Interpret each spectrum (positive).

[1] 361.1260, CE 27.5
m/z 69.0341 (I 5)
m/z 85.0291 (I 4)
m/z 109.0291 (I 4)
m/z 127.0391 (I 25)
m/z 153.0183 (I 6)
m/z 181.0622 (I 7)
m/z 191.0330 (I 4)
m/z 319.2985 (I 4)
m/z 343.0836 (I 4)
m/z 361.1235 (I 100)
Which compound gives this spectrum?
Mass differences fit C6H12O6 to 181.0622. Fragments with one fitting formula: 127.0391 C6H7O3+. Formula: undetermined. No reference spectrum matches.

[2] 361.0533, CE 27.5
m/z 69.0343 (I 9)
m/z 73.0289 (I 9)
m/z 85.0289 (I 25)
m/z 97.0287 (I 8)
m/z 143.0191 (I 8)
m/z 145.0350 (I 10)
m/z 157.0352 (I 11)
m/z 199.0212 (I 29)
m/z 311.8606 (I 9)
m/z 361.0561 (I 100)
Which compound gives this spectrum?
Fragments with one fitting formula: 97.0287 C5H5O2+, 85.0289 C4H5O2+, 73.0289 C3H5O2+. Formula: undetermined. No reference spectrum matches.

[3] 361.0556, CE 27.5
m/z 244.0367 (I 4) <C13H8O5+•>
m/z 257.0083 (I 9)
m/z 285.0030 (I 7)
m/z 300.0268 (I 6) <C15H8O7+•>
m/z 303.0131 (I 7)
m/z 328.0212 (I 22)
m/z 329.0291 (I 13) <C16H9O8+ loss of CH4O>
m/z 331.0081 (I 12)
m/z 346.0321 (I 24) <C16H10O9+•>
m/z 361.0554 (I 100) <C17H13O9+ (precursor)>
Identity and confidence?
[M+H]+ of C17H12O9; a weak lead is COc1cc2c(=O)oc3c(O)c(OC)c(OC)c4c(=O)oc(c1O)c2c34 or something close to it. Confidence 0.50.

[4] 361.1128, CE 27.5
m/z 69.0343 (I 3)
m/z 81.0342 (I 3)
m/z 85.0291 (I 4) <C4H5O2+>
m/z 97.0291 (I 3)
m/z 109.0289 (I 2)
m/z 127.0392 (I 100) <C6H7O3+>
m/z 145.0498 (I 2)
m/z 199.1161 (I 2)
Annotation?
Likely formula C15H20O10 ([M+H]+, ion C15H21O10+). Confidence 0.89.
Ranked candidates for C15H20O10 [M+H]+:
  Cc1occc(=O)c1OC1OC(COC(=O)C(C)O)C(O)C(O)C1O (in silico): 17%
  not listed: 83%

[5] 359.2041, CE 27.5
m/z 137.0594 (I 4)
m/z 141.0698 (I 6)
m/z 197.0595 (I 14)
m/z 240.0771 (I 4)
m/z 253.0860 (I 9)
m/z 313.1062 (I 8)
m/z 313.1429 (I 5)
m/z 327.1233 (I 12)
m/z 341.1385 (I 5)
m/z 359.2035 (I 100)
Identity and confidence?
Fragments with one fitting formula: 141.0698 C11H9+. Formula: undetermined. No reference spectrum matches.

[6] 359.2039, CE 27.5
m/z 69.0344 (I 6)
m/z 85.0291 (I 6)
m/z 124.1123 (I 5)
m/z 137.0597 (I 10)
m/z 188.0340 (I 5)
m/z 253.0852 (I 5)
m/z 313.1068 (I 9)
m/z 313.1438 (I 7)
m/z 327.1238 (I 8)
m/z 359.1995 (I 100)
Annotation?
Fragments with one fitting formula: 124.1123 C8H14N+. Formula: undetermined. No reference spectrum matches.

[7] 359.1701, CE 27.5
m/z 85.0291 (I 24) <C4H5O2+>
m/z 93.0706 (I 8) <C7H9+>
m/z 105.0702 (I 10) <C8H9+>
m/z 107.0859 (I 21) <C8H11+>
m/z 133.1013 (I 23) <C10H13+>
m/z 135.1170 (I 21) <C10H15+>
m/z 153.0183 (I 10) <C7H5O4+>
m/z 161.0964 (I 13) <C11H13O+>
m/z 179.1066 (I 35) <C11H15O2+>
m/z 197.1172 (I 100) <C11H17O3+>
What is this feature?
[M+H]+ of C17H26O8; a weak lead is CC1(C)CC(OC2OC(CO)C(O)C(O)C2O)CC2(C)OC(=O)C=C12 or something close to it. Confidence 0.60.
Ranked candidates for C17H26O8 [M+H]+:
  CC1(C)CC(OC2OC(CO)C(O)C(O)C2O)CC2(C)OC(=O)C=C12: 60%
  not listed: 40%

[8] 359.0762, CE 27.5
m/z 270.0158 (I 9)
m/z 285.0392 (I 10) <C15H9O6+ loss of C3H6O2>
m/z 286.0109 (I 12)
m/z 301.0339 (I 9) <C15H9O7+ loss of C3H6O>
m/z 313.0336 (I 10)
m/z 326.0067 (I 9)
m/z 328.0578 (I 19) <C17H12O7+•>
m/z 329.0290 (I 19) <C16H9O8+ loss of C2H6>
m/z 344.0533 (I 27) <C17H12O8+•>
m/z 359.0767 (I 100) <C18H15O8+ (precursor)>
Which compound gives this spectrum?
[M+H]+ of C18H14O8; a weak lead is COc1cc2c(=O)oc3c(OC)c(OC)cc4c(=O)oc(c1OC)c2c34 or something close to it. Confidence 0.51.
Ranked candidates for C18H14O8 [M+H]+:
  COc1cc2c(=O)oc3c(OC)c(OC)cc4c(=O)oc(c1OC)c2c34: 14%
  not listed: 86%

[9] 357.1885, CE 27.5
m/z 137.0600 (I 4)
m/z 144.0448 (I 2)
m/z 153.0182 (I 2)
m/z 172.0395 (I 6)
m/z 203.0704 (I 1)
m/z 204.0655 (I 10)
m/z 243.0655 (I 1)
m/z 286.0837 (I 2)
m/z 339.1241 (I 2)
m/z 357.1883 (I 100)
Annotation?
Fragments with one fitting formula: 153.0182 C7H5O4+, 137.0600 C8H9O2+. Formula: undetermined. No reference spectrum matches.

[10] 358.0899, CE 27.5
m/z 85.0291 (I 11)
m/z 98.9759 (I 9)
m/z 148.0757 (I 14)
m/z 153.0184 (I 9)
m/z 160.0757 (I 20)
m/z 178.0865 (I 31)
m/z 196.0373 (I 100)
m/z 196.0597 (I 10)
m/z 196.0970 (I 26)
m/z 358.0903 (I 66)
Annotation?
Mass differences fit C6H10O5 to 196.0373. Fragments with one fitting formula: 160.0757 C10H10NO+. Tentative formulas, best first: C11H21NO10P+ (score 0.45, explains 69%); C16H17NNaO7+ (score 0.29, explains 72%); C13H21KNO8+ (score 0.12, explains 72%). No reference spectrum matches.

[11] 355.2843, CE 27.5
m/z 55.0551 (I 33) <C4H7+>
m/z 67.0551 (I 69) <C5H7+>
m/z 69.0707 (I 43) <C5H9+>
m/z 81.0706 (I 100) <C6H9+>
m/z 83.0862 (I 33) <C6H11+>
m/z 93.0705 (I 37) <C7H9+>
m/z 95.0861 (I 83) <C7H11+>
m/z 109.1015 (I 40) <C8H13+>
m/z 245.2265 (I 46) <C18H29+>
m/z 263.2372 (I 40) <C18H31O+ loss of C3H8O3>
What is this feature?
Likely formula C21H38O4 ([M+H]+, ion C21H39O4+). Confidence 0.95.

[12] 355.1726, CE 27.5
m/z 95.0860 (I 1) <C7H11+>
m/z 103.0544 (I 1) <C8H7+>
m/z 105.0704 (I 1) <C8H9+>
m/z 131.0492 (I 1) <C9H7O+>
m/z 147.0442 (I 1) <C9H7O2+>
m/z 163.0756 (I 1) <C10H11O2+>
m/z 193.0857 (I 2) <C11H13O3+>
m/z 193.1203 (I 1) <C10H18NaO2+>
m/z 203.0527 (I 3) <C6H12NaO6+>
m/z 355.1727 (I 100) <C16H28NaO7+ (precursor)>
What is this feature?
Best ion formula, uncertain: C16H28NaO7+. This spectrum alone may not be enough to confirm it. Confidence 0.61.

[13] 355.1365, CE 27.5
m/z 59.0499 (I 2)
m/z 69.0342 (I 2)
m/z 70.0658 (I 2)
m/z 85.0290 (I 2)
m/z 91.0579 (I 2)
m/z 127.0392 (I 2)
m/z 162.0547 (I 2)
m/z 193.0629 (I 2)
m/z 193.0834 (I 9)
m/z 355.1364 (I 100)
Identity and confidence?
Mass differences fit C6H10O5 to 193.0834. Fragments with one fitting formula: 127.0392 C6H7O3+, 85.0290 C4H5O2+. Formula: undetermined. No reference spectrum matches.

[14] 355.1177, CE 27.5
m/z 135.0442 (I 91) <C8H7O2+>
m/z 159.0444 (I 35) <C10H7O2+>
m/z 163.0391 (I 46) <C9H7O3+>
m/z 219.0807 (I 34) <C16H11O+>
m/z 247.0755 (I 38) <C17H11O2+>
m/z 261.0915 (I 45) <C18H13O2+ loss of C2H6O4>
m/z 289.0856 (I 32) <C19H13O3+ loss of CH6O3>
m/z 307.0969 (I 48) <C19H15O4+ loss of CH4O2>
m/z 319.0966 (I 100) <C20H15O4+ loss of 2 H2O>
m/z 337.1071 (I 32) <C20H17O5+ loss of H2O>
What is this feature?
[M+H]+ of C20H18O6; a weak lead is COc1cc(C=CC=O)cc2c1OC(c1ccc3c(c1)OCO3)C2CO or something close to it. Confidence 0.50.
Ranked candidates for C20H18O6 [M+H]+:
  COc1cc(C=CC=O)cc2c1OC(c1ccc3c(c1)OCO3)C2CO: 31%
  Sesamin, c1cc2c(cc1C1OCC3C(c4ccc5c(c4)OCO5)OCC13)OCO2: 4%
  not listed: 65%

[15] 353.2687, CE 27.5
m/z 67.0551 (I 84) <C5H7+>
m/z 79.0549 (I 45) <C6H7+>
m/z 81.0706 (I 92) <C6H9+>
m/z 93.0705 (I 62) <C7H9+>
m/z 95.0861 (I 63) <C7H11+>
m/z 107.0859 (I 35) <C8H11+>
m/z 109.1016 (I 31) <C8H13+>
m/z 121.1014 (I 33) <C9H13+>
m/z 135.1169 (I 27) <C10H15+>
m/z 261.2215 (I 100) <C18H29O+ loss of C3H8O3>
What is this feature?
Tentatively the lipid MG 18:3 (C21H36O4, [M+H]+). Confidence 0.57.

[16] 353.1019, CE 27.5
m/z 79.0549 (I 8) <C6H7+>
m/z 135.0441 (I 67) <C8H7O2+>
m/z 163.0390 (I 100) <C9H7O3+>
m/z 175.0392 (I 9) <C10H7O3+>
m/z 201.0545 (I 7) <C12H9O3+>
m/z 259.0755 (I 7) <C18H11O2+ loss of C2H6O4>
m/z 277.0860 (I 7) <C18H13O3+ loss of C2H4O3>
m/z 307.0961 (I 11) <C19H15O4+ loss of CH2O2>
m/z 317.0810 (I 21) <C20H13O4+ loss of 2 H2O>
m/z 335.0914 (I 32) <C20H15O5+ loss of H2O>
Best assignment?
Likely Savinin, O=C1OCC(Cc2ccc3c(c2)OCO3)C1=Cc1ccc2c(c1)OCO2 or a close isomer (C20H16O6, [M+H]+). Confidence 0.77.
Ranked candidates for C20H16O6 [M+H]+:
  Savinin, O=C1OCC(Cc2ccc3c(c2)OCO3)C1=Cc1ccc2c(c1)OCO2: 13%
  O=C1OCC(Cc2ccc3c(c2)OCO3)C1=Cc1cccc2c1OCO2: 5%
  not listed: 82%

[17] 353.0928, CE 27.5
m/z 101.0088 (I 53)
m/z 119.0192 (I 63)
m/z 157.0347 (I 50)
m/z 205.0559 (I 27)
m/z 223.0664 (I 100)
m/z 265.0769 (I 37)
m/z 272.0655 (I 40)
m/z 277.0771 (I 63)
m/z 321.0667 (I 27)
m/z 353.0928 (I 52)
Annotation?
Mass differences fit CH4O to 321.0667. Formula: undetermined. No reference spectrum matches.

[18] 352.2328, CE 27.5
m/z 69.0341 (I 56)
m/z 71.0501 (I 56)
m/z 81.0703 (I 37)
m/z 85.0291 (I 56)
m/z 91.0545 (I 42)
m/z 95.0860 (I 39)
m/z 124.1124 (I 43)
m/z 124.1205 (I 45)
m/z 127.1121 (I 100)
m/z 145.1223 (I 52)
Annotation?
Fragments with one fitting formula: 145.1223 C8H17O2+, 127.1121 C8H15O+, 124.1124 C8H14N+, 95.0860 C7H11+, 91.0545 C7H7+, 81.0703 C6H9+. Commonly read as 91.0545 (benzyl or tropylium), though other structures fit. Formula: undetermined. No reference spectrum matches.

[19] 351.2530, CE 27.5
m/z 67.0551 (I 58) <C5H7+>
m/z 79.0549 (I 66) <C6H7+>
m/z 81.0705 (I 59) <C6H9+>
m/z 91.0548 (I 56) <C7H7+>
m/z 93.0704 (I 90) <C7H9+>
m/z 105.0703 (I 57) <C8H9+>
m/z 107.0859 (I 56) <C8H11+>
m/z 119.0859 (I 61) <C9H11+>
m/z 259.2059 (I 100) <C18H27O+ loss of C3H8O3>
m/z 351.2538 (I 71) <C21H35O4+ (precursor)>
What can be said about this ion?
Likely formula C21H34O4 ([M+H]+, ion C21H35O4+). Confidence 0.93.

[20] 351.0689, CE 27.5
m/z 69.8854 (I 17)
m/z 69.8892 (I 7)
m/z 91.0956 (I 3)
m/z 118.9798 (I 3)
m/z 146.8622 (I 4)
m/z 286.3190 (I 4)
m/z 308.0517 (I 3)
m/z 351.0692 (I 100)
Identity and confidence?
Reads as inorganic or metal-containing ion. Confidence 0.65.

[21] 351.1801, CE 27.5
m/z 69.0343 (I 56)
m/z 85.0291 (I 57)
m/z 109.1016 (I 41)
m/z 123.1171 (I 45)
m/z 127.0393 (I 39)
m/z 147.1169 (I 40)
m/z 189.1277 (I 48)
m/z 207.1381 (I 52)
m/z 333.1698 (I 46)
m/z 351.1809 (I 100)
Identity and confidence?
Mass differences fit H2O to 333.1698, C6H10O5 to 189.1277. Fragments with one fitting formula: 147.1169 C11H15+, 127.0393 C6H7O3+, 123.1171 C9H15+, 109.1016 C8H13+. Formula: undetermined. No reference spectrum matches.

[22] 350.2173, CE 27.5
m/z 60.0452 (I 36)
m/z 69.0343 (I 18) <C4H5O+>
m/z 81.0705 (I 47) <C6H9+>
m/z 93.0704 (I 20) <C7H9+>
m/z 105.0704 (I 17) <C8H9+>
m/z 133.1013 (I 17) <C10H13+>
m/z 147.0437 (I 16) <C9H7O2+>
m/z 153.1275 (I 100) <C10H17O+>
m/z 191.0816 (I 66)
m/z 307.1287 (I 22)
Which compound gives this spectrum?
Best ion formula, uncertain: C16H32NO7+. Confidence 0.77.

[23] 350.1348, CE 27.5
m/z 69.0343 (I 9) <C4H5O+>
m/z 118.0652 (I 4)
m/z 145.0762 (I 15) <C9H9N2+>
m/z 147.0917 (I 22) <C9H11N2+>
m/z 159.0918 (I 10) <C10H11N2+>
m/z 191.0816 (I 100) <C10H11N2O2+>
m/z 216.0769 (I 10) <C11H10N3O2+>
m/z 263.1390 (I 8) <C14H19N2O3+ loss of C2HNO3>
m/z 307.1288 (I 52) <C15H19N2O5+ loss of HNCO>
m/z 350.1347 (I 48) <C16H20N3O6+ (precursor)>
What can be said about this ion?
Likely formula C16H19N3O6 ([M+H]+, ion C16H20N3O6+). Confidence 0.76.

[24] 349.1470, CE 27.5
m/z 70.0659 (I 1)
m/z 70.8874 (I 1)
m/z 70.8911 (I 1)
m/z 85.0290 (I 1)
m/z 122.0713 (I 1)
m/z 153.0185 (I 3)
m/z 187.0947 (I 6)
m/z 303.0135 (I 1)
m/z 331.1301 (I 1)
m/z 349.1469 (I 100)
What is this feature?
Mass differences fit C6H10O5 to 187.0947. Fragments with one fitting formula: 122.0713 C6H8N3+, 85.0290 C4H5O2+. Formula: undetermined. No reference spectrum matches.

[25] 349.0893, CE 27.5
m/z 81.0707 (I 9) <C6H9+>
m/z 84.0450 (I 5)
m/z 87.0267 (I 4)
m/z 122.0272 (I 5)
m/z 132.0113 (I 3)
m/z 185.0422 (I 63) <C6H10NaO5+>
m/z 187.0366 (I 17) <C9H8NaO3+>
m/z 202.0894 (I 8)
m/z 203.0737 (I 3)
m/z 349.0894 (I 100) <C15H18NaO8+ (precursor)>
Identity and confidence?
[M+Na]+ of C15H18O8; a weak lead is Coumaroyl Hexoside, O=C(C=Cc1ccc(O)cc1)OC1OC(CO)C(O)C(O)C1O or something close to it. Confidence 0.69.
Ranked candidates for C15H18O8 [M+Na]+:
  Coumaroyl Hexoside, O=C(C=Cc1ccc(O)cc1)OC1OC(CO)C(O)C(O)C1O: 10%
  not listed: 90%

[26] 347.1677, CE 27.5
m/z 69.0343 (I 1) <C4H5O+>
m/z 81.0703 (I 1) <C6H9+>
m/z 91.0549 (I 1) <C7H7+>
m/z 105.0703 (I 1) <C8H9+>
m/z 107.0860 (I 1) <C8H11+>
m/z 121.0650 (I 1) <C8H9O+>
m/z 131.0859 (I 4) <C10H11+>
m/z 145.1015 (I 2) <C11H13+>
m/z 191.1071 (I 1) <C12H15O2+>
m/z 347.1678 (I 100) <C20H27O3S+ (precursor)>
Annotation?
Best ion formula, uncertain: C20H27O3S+. Confidence 0.59.

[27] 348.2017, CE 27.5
m/z 67.0549 (I 8) <C5H7+>
m/z 84.0815 (I 65) <C5H10N+>
m/z 109.1015 (I 12) <C8H13+>
m/z 126.0916 (I 40) <C7H12NO+>
m/z 126.1280 (I 16) <C8H16N+>
m/z 144.1384 (I 6) <C8H18NO+>
m/z 168.1384 (I 56) <C10H18NO+>
m/z 186.1489 (I 100) <C10H20NO2+>
m/z 274.9019 (I 2)
m/z 294.9944 (I 2)
Which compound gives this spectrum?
Best ion formula, uncertain: C16H30NO7+. Confidence 0.65.

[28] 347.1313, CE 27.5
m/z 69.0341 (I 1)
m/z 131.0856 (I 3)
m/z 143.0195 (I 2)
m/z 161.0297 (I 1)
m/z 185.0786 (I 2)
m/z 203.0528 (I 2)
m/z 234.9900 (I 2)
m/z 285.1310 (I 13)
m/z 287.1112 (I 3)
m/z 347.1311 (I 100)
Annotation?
Mass differences fit C2H4O2 to 287.1112, C6H10O5 to 185.0786. Fragments with one fitting formula: 131.0856 C10H11+. Tentative formulas, best first: C19H23O4S+ (score 0.23, explains 41%); C13H24NaO9+ (score 0.12, explains 48%). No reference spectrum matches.

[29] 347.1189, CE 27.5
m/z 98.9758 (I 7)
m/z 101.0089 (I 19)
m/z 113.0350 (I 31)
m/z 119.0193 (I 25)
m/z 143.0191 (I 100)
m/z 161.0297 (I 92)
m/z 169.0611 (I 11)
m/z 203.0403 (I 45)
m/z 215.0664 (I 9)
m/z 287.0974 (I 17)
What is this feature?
Mass differences fit C2H4O2 to 287.0974. Fragments with one fitting formula: 169.0611 C7H9N2O3+, 113.0350 C4H5N2O2+. Formula: undetermined. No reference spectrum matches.

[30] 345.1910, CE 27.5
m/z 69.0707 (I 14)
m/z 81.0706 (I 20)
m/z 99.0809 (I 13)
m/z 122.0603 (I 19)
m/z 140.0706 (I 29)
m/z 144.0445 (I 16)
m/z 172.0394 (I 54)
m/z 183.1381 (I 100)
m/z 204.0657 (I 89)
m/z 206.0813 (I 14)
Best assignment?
Mass differences fit C6H10O5 to 183.1381. Fragments with one fitting formula: 140.0706 C7H10NO2+, 122.0603 C7H8NO+, 99.0809 C6H11O+. Formula: undetermined. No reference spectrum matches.

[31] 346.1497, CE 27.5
m/z 69.0343 (I 20) <C4H5O+>
m/z 70.0660 (I 16)
m/z 85.0291 (I 100) <C4H5O2+>
m/z 97.0288 (I 30) <C5H5O2+>
m/z 107.0496 (I 75) <C7H7O+>
m/z 127.0393 (I 24) <C6H7O3+>
m/z 145.0495 (I 42) <C6H9O4+>
m/z 149.0599 (I 27) <C9H9O2+>
m/z 167.0708 (I 16) <C9H11O3+>
m/z 180.0865 (I 16) <C6H14NO5+>
Which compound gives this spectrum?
[M+NH4]+ of C15H20O8; a weak lead is O=C(O)CCc1ccc(OC2OC(CO)C(O)C(O)C2O)cc1 or something close to it. Likely class: Organooxygen compounds. Confidence 0.62.
Ranked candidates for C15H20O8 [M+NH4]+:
  O=C(O)CCc1ccc(OC2OC(CO)C(O)C(O)C2O)cc1: 62%
  COC(=O)Cc1ccc(OC2OC(CO)C(O)C(O)C2O)cc1: 4%
  not listed: 34%

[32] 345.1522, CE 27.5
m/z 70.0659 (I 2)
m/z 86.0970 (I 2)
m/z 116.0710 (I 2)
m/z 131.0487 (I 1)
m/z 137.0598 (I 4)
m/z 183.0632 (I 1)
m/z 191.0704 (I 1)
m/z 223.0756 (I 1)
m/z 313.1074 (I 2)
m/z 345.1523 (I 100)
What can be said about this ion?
Fragments with one fitting formula: 116.0710 C5H10NO2+, 86.0970 C5H12N+. Commonly read as 86.0970 (leucine or isoleucine immonium), though other structures fit. Formula: undetermined. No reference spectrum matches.

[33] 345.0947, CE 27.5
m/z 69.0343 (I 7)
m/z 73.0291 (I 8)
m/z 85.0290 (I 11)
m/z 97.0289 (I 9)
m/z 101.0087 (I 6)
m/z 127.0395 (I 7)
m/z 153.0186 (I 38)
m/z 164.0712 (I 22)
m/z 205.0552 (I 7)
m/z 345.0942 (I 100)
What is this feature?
Fragments with one fitting formula: 127.0395 C6H7O3+, 97.0289 C5H5O2+, 85.0290 C4H5O2+. Formula: undetermined. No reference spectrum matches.

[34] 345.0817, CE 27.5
m/z 79.0186 (I 5) <C5H3O+>
m/z 97.0291 (I 2)
m/z 109.0290 (I 2)
m/z 125.0238 (I 3)
m/z 127.0394 (I 2)
m/z 143.0341 (I 6) <C6H7O4+>
m/z 153.0184 (I 100) <C7H5O4+ (piece *C(=O)c1cc(O)c(O)c(O)c1)>
m/z 164.0707 (I 2)
m/z 282.1129 (I 2)
What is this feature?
[M+H]+ of C14H16O10, probably Theogallin, O=C(OC1CC(O)(C(=O)O)CC(O)C1O)c1cc(O)c(O)c(O)c1. Likely class: Organooxygen compounds. Confidence 0.70.
Ranked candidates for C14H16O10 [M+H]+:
  Theogallin, O=C(OC1CC(O)(C(=O)O)CC(O)C1O)c1cc(O)c(O)c(O)c1: 70%
  4-O-Galloylquinic acid, O=C(OC1C(O)CC(O)(C(=O)O)CC1O)c1cc(O)c(O)c(O)c1: 11%
  O=C(OC1(C(=O)O)CC(O)C(O)C(O)C1)c1cc(O)c(O)c(O)c1: 10%
  O=C(O)C1(O)CC(O)C(O)C(O)(C(=O)c2cc(O)c(O)c(O)c2)C1: 4%
  not listed: 5%

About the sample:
Source given for the study: Punica granatum
Instrument: Q Exactive
Study: Reference metabolome of Punica granatum, several tissues, redundant spectra removed
